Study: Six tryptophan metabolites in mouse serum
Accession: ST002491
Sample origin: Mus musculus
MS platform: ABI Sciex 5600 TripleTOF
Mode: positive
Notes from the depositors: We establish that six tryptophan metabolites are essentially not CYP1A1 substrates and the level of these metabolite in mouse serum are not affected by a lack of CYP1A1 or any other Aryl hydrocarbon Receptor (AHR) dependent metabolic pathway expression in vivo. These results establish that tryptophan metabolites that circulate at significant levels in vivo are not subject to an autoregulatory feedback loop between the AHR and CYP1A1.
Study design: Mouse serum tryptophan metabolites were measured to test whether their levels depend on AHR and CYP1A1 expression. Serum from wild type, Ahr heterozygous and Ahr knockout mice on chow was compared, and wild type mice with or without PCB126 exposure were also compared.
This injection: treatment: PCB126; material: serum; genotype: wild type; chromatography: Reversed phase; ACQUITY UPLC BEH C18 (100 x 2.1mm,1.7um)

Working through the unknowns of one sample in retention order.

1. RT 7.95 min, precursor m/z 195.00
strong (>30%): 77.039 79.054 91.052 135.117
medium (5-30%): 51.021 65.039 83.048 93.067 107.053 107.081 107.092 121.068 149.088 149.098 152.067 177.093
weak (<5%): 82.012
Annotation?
No confident match or formula.

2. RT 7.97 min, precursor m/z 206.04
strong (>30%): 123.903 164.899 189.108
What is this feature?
Reads as inorganic or metal-containing ion. This scan alone may not settle the call.

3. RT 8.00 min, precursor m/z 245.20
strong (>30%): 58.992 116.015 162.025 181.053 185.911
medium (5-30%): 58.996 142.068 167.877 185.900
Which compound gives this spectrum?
Reads as inorganic or metal-containing ion. This scan alone may not settle the call.

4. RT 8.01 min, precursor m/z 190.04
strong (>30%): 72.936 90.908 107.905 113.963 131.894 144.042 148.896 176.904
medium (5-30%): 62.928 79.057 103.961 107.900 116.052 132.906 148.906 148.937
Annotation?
Reads as inorganic or metal-containing ion. This scan alone may not settle the call.

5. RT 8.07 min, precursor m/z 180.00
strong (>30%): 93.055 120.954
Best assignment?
Reads as inorganic or metal-containing ion. This scan alone may not settle the call.

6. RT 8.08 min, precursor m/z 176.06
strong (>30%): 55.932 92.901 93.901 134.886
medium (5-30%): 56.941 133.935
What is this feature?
Reads as inorganic or metal-containing ion.

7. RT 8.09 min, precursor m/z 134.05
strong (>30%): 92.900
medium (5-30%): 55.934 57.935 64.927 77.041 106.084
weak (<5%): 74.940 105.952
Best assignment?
Reads as inorganic or metal-containing ion.

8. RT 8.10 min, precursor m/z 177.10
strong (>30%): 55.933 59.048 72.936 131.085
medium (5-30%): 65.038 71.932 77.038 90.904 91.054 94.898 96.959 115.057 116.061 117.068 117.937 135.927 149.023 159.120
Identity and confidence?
Reads as inorganic or metal-containing ion. This scan alone may not settle the call.

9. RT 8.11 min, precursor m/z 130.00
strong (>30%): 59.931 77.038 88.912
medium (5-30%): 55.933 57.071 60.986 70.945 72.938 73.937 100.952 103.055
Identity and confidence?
Reads as inorganic or metal-containing ion. This scan alone may not settle the call.

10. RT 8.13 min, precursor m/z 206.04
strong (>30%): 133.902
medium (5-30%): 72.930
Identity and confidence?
Reads as inorganic or metal-containing ion. This scan alone may not settle the call.

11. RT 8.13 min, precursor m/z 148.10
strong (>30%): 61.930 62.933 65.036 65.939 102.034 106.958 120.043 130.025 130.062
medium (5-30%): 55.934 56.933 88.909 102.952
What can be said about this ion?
Reads as inorganic or metal-containing ion. This scan alone may not settle the call.

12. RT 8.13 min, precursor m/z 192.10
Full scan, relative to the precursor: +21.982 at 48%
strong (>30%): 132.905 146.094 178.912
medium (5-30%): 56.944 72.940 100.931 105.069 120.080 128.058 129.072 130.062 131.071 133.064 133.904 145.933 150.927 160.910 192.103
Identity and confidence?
Reads as inorganic or metal-containing ion. This scan alone may not settle the call.

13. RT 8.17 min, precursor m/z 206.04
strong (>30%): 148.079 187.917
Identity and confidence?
Reads as inorganic or metal-containing ion. This scan alone may not settle the call.

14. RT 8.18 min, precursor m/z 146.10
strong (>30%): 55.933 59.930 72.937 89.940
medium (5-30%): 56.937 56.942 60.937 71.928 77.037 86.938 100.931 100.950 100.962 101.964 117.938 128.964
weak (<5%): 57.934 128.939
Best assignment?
Reads as inorganic or metal-containing ion.

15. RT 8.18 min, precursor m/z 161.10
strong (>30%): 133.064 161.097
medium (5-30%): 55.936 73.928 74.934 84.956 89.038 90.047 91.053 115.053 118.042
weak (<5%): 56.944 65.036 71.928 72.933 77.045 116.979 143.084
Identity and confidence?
Reads as inorganic or metal-containing ion. This scan alone may not settle the call.
